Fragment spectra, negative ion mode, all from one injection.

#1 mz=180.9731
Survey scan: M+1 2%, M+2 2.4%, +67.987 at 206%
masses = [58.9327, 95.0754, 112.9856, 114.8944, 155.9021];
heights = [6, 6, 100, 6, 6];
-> Reads as inorganic or metal-containing ion. RT 7.7 min. Collision energy 57.

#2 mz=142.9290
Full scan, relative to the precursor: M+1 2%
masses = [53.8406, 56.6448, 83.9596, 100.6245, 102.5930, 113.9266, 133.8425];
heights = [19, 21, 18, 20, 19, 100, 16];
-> Reads as inorganic or metal-containing ion. RT 7.7 min. Collision energy 57.

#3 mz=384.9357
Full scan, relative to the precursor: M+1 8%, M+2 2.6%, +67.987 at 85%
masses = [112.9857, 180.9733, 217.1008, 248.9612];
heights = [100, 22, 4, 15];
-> Reads as salt cluster ion (C6O6F9Na2-). RT 7.7 min. Collision energy 57.

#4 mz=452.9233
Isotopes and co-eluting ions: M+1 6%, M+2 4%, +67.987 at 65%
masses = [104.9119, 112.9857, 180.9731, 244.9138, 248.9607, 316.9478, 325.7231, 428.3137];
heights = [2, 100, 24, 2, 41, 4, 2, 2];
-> Reads as inorganic or metal-containing ion. RT 7.7 min. Collision energy 57.

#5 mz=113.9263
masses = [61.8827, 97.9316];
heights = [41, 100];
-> Reads as inorganic or metal-containing ion. This scan alone may not settle the call. RT 7.7 min. Collision energy 57.

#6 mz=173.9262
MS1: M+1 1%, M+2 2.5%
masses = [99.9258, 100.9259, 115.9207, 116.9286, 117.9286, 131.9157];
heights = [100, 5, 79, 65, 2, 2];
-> Reads as inorganic or metal-containing ion. RT 7.7 min. Collision energy 57.

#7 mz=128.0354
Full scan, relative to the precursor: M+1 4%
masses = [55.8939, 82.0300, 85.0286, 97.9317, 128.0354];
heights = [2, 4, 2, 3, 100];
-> Precursor loses HNCO to 85.0286, CH2O2 to 82.0300. Composition C5H6NO3-; not identified further. RT 7.8 min. Collision energy 57.

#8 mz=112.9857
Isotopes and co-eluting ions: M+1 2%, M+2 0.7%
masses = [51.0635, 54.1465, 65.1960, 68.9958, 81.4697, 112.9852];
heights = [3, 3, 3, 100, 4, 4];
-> Precursor loses CO2 to 68.9958. [M-H]- of C2HF3O2, probably Trifluoroacetic acid, O=C(O)C(F)(F)F. This scan alone may not settle the call. RT 7.8 min. Collision energy 57.
Candidates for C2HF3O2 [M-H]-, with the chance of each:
  Trifluoroacetic acid, O=C(O)C(F)(F)F 0.76
  something else 0.24

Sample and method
Species named by the depositors: Eggerthella lenta
MS platform: Thermo Q Exactive HF hybrid Orbitrap
This injection: arg group: R; time point: TP4; chromatography: HILIC; ACQUITY UPLC BEH Amide (150 x 2.1mm,1.7um); time: 56; sample: R_c_TP4i_3
Dataset: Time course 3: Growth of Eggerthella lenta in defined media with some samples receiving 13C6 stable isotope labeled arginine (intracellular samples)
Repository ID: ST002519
